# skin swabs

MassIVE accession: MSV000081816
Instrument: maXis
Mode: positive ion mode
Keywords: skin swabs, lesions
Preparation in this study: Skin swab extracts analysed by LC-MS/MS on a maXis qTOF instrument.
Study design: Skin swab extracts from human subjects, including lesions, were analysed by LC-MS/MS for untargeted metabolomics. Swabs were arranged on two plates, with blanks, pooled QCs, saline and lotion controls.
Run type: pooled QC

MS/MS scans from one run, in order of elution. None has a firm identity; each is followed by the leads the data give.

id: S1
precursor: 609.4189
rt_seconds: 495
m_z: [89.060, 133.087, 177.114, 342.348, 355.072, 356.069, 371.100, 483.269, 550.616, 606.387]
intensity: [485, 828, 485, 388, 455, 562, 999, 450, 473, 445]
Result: Low-mass fragments fit 89.060 C4H9O2+.

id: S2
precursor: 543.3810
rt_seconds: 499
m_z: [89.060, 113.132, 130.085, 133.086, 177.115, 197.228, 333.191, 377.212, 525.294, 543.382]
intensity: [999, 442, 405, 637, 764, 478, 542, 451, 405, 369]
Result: Low-mass fragments fit 113.132 C8H17+, 89.060 C4H9O2+.

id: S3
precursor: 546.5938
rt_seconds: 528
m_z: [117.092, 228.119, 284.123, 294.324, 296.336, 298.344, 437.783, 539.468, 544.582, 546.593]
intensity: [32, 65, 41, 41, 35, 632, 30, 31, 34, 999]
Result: Ranked ion formulas (unconfirmed): C38H76N+ (score 0.14, explains 28%).

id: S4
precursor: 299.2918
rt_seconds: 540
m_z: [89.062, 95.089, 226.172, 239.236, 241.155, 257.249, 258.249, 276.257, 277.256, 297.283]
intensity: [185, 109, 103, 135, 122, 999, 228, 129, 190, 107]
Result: Ion formula probably C19H39O2+.
